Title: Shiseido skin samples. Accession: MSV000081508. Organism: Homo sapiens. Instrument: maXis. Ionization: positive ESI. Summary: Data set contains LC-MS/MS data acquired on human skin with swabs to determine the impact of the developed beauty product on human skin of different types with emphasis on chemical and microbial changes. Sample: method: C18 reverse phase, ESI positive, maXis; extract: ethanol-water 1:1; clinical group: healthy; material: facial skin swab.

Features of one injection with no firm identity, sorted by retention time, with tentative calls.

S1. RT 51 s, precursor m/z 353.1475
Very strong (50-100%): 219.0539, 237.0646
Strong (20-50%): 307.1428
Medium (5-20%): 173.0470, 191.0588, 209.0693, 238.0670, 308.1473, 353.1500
Ion formula probably C20H21N2O4+.
Peaks:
- 191.0588 C13H7N2+
- 209.0693 C13H9N2O+
- 237.0646 C14H9N2O2+
- 307.1428 C19H19N2O2+
- 353.1500 precursor

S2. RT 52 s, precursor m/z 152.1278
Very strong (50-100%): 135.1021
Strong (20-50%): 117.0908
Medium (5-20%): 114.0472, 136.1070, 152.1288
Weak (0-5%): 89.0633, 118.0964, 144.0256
Likely formula C6H14O3 ([M+NH4]+, ion C6H18NO3+).
Peaks:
- 117.0908 C6H13O2+
- 135.1021 C6H15O3+
- 152.1288 precursor
Ranked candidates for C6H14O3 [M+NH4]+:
- 0.17 1,1'-oxydi-2-propanol, CC(O)COCC(C)O
- 0.12 poly(propylene glycol) macromolecule, CC(O)COC(C)CO
- 0.07 3-(3-hydroxypropoxy)propan-1-ol, OCCCOCCCO
- 0.64 not listed

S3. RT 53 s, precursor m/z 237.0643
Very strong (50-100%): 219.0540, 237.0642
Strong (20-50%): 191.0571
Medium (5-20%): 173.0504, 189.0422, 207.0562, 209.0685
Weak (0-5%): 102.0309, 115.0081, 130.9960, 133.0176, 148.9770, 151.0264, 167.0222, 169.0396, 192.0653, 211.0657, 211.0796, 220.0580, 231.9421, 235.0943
Likely formula C14H8N2O2 ([M+H]+, ion C14H9N2O2+). This scan alone may not settle the call.
Peaks:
- 207.0562 C13H7N2O+
- 237.0642 precursor
Ranked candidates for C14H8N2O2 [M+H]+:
- 0.22 O=c1[nH]c2cc3c4c(cccc4c2[nH]c1=O)C=C3
- 0.09 O=c1ccc2nc(O)cc3c4ccccc4n1c23
- 0.07 O=c1cccc(C#CC#Cc2cccc(=O)[nH]2)[nH]1
- 0.62 not listed

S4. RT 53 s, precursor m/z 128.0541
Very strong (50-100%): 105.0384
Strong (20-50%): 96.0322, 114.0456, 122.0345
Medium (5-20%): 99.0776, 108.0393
Ion formula probably C6H10NS+. This scan alone may not settle the call. Much of the strong signal is not assigned to this ion.

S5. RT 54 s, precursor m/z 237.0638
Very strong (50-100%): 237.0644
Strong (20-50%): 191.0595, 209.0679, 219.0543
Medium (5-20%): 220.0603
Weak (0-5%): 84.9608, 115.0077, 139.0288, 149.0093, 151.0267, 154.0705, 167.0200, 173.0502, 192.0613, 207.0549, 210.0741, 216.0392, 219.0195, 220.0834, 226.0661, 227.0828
Likely formula C14H8N2O2 ([M+H]+, ion C14H9N2O2+). This scan alone may not settle the call.
Peaks:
- 191.0595 C13H7N2+
- 207.0549 C13H7N2O+
- 237.0644 precursor
Ranked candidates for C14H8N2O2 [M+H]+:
- 0.22 O=c1[nH]c2cc3c4c(cccc4c2[nH]c1=O)C=C3
- 0.09 O=c1ccc2nc(O)cc3c4ccccc4n1c23
- 0.07 O=c1cccc(C#CC#Cc2cccc(=O)[nH]2)[nH]1
- 0.62 not listed

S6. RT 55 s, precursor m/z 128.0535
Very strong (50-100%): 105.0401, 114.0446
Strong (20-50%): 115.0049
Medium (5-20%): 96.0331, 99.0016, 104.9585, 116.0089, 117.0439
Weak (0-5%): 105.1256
Ion formula probably C6H10NS+. This scan alone may not settle the call. Much of the strong signal is not assigned to this ion.

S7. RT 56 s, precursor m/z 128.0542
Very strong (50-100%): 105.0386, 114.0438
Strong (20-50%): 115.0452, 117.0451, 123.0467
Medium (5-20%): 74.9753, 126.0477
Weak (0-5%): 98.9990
Ion formula probably C6H10NS+. This scan alone may not settle the call. Much of the strong signal is not assigned to this ion.

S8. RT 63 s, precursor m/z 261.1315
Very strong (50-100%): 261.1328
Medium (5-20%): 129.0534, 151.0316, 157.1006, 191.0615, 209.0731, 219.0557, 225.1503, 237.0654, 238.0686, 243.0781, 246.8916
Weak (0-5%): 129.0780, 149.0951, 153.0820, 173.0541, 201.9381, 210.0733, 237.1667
Ion formula probably C10H22NaO6+. This ion alone may not settle the call.

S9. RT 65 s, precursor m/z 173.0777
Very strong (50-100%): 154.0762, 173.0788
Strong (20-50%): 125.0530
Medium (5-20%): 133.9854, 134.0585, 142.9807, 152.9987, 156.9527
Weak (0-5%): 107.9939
Ion formula probably C6H14NaO4+. This ion alone may not settle the call. Much of the strong signal is not assigned to this ion.

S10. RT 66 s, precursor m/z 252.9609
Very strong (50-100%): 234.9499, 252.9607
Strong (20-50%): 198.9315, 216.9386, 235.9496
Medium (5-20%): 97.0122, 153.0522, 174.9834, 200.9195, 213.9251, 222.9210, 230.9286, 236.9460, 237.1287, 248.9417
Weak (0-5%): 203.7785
Likely inorganic or metal-containing ion.

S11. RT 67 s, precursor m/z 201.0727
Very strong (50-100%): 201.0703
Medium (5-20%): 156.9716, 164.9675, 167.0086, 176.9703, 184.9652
Likely inorganic or metal-containing ion. This scan alone may not settle the call.

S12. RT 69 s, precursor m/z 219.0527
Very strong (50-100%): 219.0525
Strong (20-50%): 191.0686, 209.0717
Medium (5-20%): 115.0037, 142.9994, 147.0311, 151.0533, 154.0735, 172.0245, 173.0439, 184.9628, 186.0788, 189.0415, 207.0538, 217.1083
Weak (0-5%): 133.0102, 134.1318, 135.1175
Reads as calcium adduct ion (CaC7H15O5+). This scan alone may not settle the call.

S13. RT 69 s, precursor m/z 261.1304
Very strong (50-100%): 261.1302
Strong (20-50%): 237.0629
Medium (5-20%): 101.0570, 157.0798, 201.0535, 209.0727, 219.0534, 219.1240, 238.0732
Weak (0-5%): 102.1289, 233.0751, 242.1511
Ion formula probably C10H22NaO6+. This ion alone may not settle the call.

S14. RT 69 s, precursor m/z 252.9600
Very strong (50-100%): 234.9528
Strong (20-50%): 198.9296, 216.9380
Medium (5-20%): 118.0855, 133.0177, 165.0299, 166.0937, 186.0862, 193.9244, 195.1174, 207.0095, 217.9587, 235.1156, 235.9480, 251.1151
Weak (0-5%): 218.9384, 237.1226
Likely inorganic or metal-containing ion.

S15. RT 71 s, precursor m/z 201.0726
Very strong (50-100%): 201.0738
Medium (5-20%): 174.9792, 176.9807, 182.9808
Likely inorganic or metal-containing ion. This scan alone may not settle the call.

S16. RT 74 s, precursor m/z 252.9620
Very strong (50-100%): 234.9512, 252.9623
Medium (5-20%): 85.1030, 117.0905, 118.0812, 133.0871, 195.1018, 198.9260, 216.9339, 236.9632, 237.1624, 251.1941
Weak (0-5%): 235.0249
Likely inorganic or metal-containing ion. This scan alone may not settle the call.

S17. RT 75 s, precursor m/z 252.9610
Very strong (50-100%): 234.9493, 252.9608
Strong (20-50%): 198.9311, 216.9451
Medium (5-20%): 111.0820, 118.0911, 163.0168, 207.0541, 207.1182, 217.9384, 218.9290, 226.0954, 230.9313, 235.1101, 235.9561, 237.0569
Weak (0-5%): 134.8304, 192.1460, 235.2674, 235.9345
Likely inorganic or metal-containing ion. This scan alone may not settle the call.

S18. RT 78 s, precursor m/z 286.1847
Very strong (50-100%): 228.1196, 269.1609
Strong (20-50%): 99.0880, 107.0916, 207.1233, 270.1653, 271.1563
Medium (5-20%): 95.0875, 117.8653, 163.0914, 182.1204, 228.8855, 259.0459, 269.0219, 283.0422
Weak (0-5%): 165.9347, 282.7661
Ion formula C11H28NO7+; adduct and structure open. This scan alone may not settle the call.

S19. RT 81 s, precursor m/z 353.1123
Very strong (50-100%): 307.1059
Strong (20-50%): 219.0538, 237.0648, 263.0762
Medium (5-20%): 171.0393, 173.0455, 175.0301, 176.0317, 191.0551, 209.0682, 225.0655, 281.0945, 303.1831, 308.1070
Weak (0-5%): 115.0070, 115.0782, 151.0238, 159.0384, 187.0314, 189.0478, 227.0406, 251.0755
Ion formula probably C19H17N2O5+. This scan alone may not settle the call.
Peaks:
- 171.0393 C6H7N2O4+
- 173.0455 C7H9O5+
- 225.0655 C13H9N2O2+
- 237.0648 C14H9N2O2+
- 281.0945 C16H13N2O3+
- 307.1059 C18H15N2O3+

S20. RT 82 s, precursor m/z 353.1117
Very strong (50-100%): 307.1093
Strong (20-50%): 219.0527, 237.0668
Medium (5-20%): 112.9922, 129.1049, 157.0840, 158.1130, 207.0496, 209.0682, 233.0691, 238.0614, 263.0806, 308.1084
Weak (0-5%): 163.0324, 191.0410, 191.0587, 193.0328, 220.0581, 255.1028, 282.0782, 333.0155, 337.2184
Ion formula probably C19H17N2O5+. This scan alone may not settle the call.
Peaks:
- 191.0587 C13H7N2+
- 233.0691 C15H9N2O+
- 237.0668 C14H9N2O2+
- 263.0806 C16H11N2O2+
- 282.0782 C16H12NO4+
- 307.1093 C18H15N2O3+

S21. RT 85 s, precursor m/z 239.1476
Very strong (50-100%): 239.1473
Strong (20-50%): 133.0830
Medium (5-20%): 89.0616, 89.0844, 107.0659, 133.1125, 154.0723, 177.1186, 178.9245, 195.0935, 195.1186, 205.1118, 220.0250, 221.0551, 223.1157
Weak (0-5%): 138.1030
Ion formula C10H23O6+; adduct and structure open. This scan alone may not settle the call.

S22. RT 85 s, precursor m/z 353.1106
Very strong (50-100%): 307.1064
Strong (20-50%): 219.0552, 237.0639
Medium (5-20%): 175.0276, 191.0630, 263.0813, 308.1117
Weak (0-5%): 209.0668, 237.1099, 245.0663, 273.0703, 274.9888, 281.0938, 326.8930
Ion formula probably C19H17N2O5+. This scan alone may not settle the call.
Peaks:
- 263.0813 C16H11N2O2+
- 281.0938 C16H13N2O3+
- 307.1064 C18H15N2O3+
